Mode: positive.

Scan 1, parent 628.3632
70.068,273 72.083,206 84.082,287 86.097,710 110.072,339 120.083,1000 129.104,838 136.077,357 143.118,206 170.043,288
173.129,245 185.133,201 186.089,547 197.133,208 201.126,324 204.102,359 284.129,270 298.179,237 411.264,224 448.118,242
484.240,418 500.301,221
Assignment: Fragments with one fitting formula: 136.077 C8H10NO+, 129.104 C6H13N2O+, 86.097 C5H12N+, 84.082 C5H10N+. RT 4.1 min.

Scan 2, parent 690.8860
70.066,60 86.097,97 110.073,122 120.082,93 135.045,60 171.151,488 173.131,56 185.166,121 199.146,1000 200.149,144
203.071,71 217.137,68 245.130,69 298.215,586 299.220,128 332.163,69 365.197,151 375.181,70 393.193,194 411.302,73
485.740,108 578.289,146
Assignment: Fragments with one fitting formula: 171.151 C9H19N2O+, 120.082 C8H10N+, 86.097 C5H12N+, 70.066 C4H8N+. RT 4.2 min.

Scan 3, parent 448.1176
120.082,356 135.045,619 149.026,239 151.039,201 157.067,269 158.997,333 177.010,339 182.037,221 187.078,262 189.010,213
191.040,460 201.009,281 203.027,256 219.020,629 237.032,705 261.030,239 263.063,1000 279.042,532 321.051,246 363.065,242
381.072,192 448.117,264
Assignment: Reads as calcium adduct ion (CaC16H26NO11+). RT 4.1 min.

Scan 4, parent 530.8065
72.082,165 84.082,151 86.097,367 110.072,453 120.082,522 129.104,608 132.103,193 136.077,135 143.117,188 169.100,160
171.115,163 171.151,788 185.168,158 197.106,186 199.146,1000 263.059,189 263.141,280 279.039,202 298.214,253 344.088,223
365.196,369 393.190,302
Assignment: Fragments with one fitting formula: 171.151 C9H19N2O+, 129.104 C6H13N2O+, 120.082 C8H10N+, 86.097 C5H12N+, 84.082 C5H10N+, 72.082 C4H10N+. RT 4.0 min.

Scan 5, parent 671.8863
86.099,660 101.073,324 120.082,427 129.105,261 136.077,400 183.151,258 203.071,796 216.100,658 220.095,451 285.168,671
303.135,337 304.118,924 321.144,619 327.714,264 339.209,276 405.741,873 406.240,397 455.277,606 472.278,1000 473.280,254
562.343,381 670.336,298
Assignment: Fragments with one fitting formula: 120.082 C8H10N+. RT 4.1 min.

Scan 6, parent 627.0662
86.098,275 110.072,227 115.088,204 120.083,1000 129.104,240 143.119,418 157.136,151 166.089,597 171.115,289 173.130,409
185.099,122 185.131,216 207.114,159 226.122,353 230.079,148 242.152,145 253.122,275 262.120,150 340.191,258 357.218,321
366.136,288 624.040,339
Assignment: Fragments with one fitting formula: 115.088 C5H11N2O+. RT 4.3 min.

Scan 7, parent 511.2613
70.067,139 86.099,60 120.082,511 [C8H10N+] 121.085,52 129.104,91 166.088,165 176.109,140 [C11H14NO+] 217.136,1000 [C10H21N2OS+] 218.139,207 221.132,247
222.136,53 229.158,119 [C16H21O+] 231.118,59 245.132,413 246.132,86 249.126,214 267.137,325 268.140,46 277.123,81 346.184,146
396.197,122 [C19H30N3O4S+] 511.262,61 [C24H39N4O6S+ precursor]
Assignment: Ion formula probably C24H39N4O6S+. RT 4.1 min.

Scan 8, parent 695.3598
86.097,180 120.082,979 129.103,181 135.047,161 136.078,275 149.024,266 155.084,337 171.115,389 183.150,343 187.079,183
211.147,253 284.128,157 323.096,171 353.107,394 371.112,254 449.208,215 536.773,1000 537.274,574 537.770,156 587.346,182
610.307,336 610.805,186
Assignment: Fragments with one fitting formula: 129.103 C6H13N2O+, 120.082 C8H10N+, 86.097 C5H12N+. RT 4.0 min.

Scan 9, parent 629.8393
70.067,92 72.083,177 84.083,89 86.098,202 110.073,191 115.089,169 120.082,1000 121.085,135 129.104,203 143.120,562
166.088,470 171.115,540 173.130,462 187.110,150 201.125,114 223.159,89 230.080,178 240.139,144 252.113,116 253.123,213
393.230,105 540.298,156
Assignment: Fragments with one fitting formula: 129.104 C6H13N2O+, 120.082 C8H10N+, 86.098 C5H12N+, 70.067 C4H8N+. RT 4.3 min.

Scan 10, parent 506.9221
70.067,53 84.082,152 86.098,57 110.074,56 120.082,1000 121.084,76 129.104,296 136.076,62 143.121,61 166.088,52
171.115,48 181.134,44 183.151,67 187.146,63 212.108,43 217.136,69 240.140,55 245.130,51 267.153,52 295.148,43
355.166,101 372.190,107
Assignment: Fragments with one fitting formula: 129.104 C6H13N2O+, 120.082 C8H10N+, 86.098 C5H12N+, 84.082 C5H10N+. RT 4.0 min.

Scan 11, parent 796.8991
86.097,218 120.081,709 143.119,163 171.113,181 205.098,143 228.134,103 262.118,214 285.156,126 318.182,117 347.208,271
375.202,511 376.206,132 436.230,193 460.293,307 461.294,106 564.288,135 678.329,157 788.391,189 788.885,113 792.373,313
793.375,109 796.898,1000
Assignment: Fragments with one fitting formula: 120.081 C8H10N+, 86.097 C5H12N+. RT 3.9 min.

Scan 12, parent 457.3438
72.083,87 86.098,562 116.058,44 120.080,49 [C8H10N+] 132.105,66 147.030,48 159.093,52 [C10H11N2+] 185.167,454 [C10H21N2O+] 199.183,1000 200.186,201
213.161,248 [C11H21N2O2+] 219.087,44 [C10H11N4O2+] 227.178,888 228.178,65 231.173,304 245.189,56
Assignment: The ion is C23H45N4O5+. RT 4.4 min.

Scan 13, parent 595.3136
70.066,163 [C4H8N+] 84.045,113 [C4H6NO+] 86.097,218 [C5H12N+] 110.071,364 [C5H8N3+] 120.081,1000 [C8H10N+] 121.083,150 129.102,488 [C6H13N2O+] 136.076,897 [C8H10NO+] 143.120,189 165.057,212
171.114,153 [C8H15N2O2+] 175.116,121 182.081,509 [C9H12NO3+] 185.126,135 191.118,154 [C11H15N2O+] 193.096,203 239.103,219 249.125,120 [C13H17N2O3+] 249.158,139 276.173,115 [C15H22N3O2+]
277.119,120 447.231,180 [C20H35N2O9+]
Assignment: Ion formula probably C27H43N6O9+. The call may need more than this one scan. RT 3.9 min.
Chance of each structure for C27H42N6O9 [M+H]+: 10% CCC(C)C(NC(=O)C1CCCN1C(=O)CNC(=O)C1CCCN1)C(=O)N1CCCC1C(=O)NC(CC(=O)O)C(=O)O (in silico); 90% not listed

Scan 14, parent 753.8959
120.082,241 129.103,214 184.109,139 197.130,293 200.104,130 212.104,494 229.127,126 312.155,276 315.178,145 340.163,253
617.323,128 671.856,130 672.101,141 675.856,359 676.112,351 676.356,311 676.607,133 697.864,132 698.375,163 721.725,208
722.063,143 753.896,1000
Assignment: Fragments with one fitting formula: 120.082 C8H10N+. RT 3.9 min.

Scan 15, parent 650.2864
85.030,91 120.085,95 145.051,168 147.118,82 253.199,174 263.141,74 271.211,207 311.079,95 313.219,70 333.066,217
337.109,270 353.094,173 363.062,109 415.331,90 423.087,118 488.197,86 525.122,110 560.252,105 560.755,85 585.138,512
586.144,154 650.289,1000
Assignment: Fragments with one fitting formula: 147.118 C11H15+. RT 4.4 min.

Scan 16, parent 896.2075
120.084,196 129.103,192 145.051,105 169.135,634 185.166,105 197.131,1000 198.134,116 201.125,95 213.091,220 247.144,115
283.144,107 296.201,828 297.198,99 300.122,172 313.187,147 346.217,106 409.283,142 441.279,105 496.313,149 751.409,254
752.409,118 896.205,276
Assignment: Fragments with one fitting formula: 169.135 C9H17N2O+. RT 4.2 min.

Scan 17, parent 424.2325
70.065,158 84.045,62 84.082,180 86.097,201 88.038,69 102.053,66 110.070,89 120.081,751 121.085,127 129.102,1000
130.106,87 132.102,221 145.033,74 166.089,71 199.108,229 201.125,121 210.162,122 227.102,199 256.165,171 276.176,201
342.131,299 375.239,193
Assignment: Fragments with one fitting formula: 120.081 C8H10N+, 86.097 C5H12N+, 84.082 C5H10N+, 84.045 C4H6NO+, 70.065 C4H8N+. RT 3.9 min.

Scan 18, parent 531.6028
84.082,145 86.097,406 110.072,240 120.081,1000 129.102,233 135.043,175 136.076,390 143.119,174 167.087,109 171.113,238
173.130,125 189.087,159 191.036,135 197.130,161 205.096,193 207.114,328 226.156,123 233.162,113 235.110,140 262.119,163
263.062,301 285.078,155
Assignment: Fragments with one fitting formula: 143.119 C7H15N2O+, 86.097 C5H12N+, 84.082 C5H10N+. RT 4.0 min.

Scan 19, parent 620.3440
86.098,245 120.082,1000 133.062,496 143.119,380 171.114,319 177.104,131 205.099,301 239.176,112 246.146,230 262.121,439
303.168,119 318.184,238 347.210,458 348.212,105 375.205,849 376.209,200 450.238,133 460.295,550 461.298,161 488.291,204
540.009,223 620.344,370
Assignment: Fragments with one fitting formula: 120.082 C8H10N+, 86.098 C5H12N+. RT 4.0 min.

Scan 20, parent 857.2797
85.030,133 [C4H5O2+] 97.030,43 [C5H5O2+] 127.041,207 [C6H7O3+] 135.046,218 [C8H7O2+] 145.051,1000 [C6H9O4+] 146.055,71 151.041,94 163.062,690 164.065,51 173.062,124
185.062,159 [C12H9O2+] 203.073,345 204.077,46 215.073,70 [C13H11O3+] 233.084,322 234.087,47 289.095,51 [C12H17O8+] 323.095,113 [C19H15O5+] 325.117,292 [C12H21O10+] 335.095,149 [C13H19O10+]
353.106,273 354.109,62
Assignment: Tentatively OCC1OC(OCC2OC(Oc3cc4c(cc3C3OCC5C(c6ccc7c(c6)OCO7)OCC35)OCO4)C(OC3OC(CO)C(O)C(O)C3O)C(O)C2O)C(O)C(O)C1O or a related isomer (C38H48O22, [M+H]+). RT 4.2 min.
Chance of each structure for C38H48O22 [M+H]+: 26% OCC1OC(OCC2OC(Oc3cc4c(cc3C3OCC5C(c6ccc7c(c6)OCO7)OCC35)OCO4)C(OC3OC(CO)C(O)C(O)C3O)C(O)C2O)C(O)C(O)C1O; 7% OCC1OC(OCC2OC(Oc3cc4c(cc3C3OCC5C(c6ccc7c(c6)OCO7)OCC35)OCO4)C(O)C(OC3OC(CO)C(O)C(O)C3O)C2O)C(O)C(O)C1O; 5% OCC1OC(OCC2OC(OCC3OC(Oc4cc5c(cc4C4OCC6C(c7ccc8c(c7)OCO8)OCC46)OCO5)C(O)C(O)C3O)C(O)C(O)C2O)C(O)C(O)C1O; 5% OCC1OC(OCC2OC(Oc3cc(C4OCC5C(c6ccc7c(c6)OCO7)OCC45)cc4c3OCO4)C(OC3OC(CO)C(O)C(O)C3O)C(O)C2O)C(O)C(O)C1O; 57% not listed

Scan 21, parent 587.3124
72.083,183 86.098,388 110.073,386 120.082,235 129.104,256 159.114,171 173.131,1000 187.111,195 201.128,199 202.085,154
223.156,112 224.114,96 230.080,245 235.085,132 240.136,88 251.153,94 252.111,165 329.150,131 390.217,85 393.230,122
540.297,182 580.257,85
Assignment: Fragments with one fitting formula: 129.104 C6H13N2O+, 120.082 C8H10N+, 86.098 C5H12N+. RT 4.2 min.

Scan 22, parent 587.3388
84.044,74 [C4H6NO+] 86.096,54 [C5H12N+] 101.071,349 [C4H9N2O+] 120.082,214 [C8H10N+] 129.103,126 [C6H13N2O+] 132.102,133 [C6H14NO2+] 136.075,71 [C8H10NO+] 142.086,53 [C7H12NO2+] 187.108,1000 [C8H15N2O3+] 188.110,112
196.144,100 197.129,159 [C10H17N2O2+] 214.155,243 [C10H20N3O2+] 215.103,436 228.136,75 [C10H18N3O3+] 232.128,139 242.152,99 343.161,700 [C14H23N4O6+] 344.163,157 355.236,140
373.244,58 456.244,63 [C20H34N5O7+]
Assignment: Likely formula C26H46N6O9 ([M+H]+, ion C26H47N6O9+). Class: Carboxylic acids and derivatives. RT 3.9 min.

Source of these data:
Source given for the study: food metagenome
Instrument: maXis
Study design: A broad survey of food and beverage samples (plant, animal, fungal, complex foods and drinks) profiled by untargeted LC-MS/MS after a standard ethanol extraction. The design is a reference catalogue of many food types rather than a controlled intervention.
Material: Hummus
Method: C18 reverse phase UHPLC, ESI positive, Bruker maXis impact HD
Food category: food_source_plant
Extract: ethanol-water (19:1)
Setting: solid material, frozen
Study: GFOP - Food - Beverage - Data set 1
Tags: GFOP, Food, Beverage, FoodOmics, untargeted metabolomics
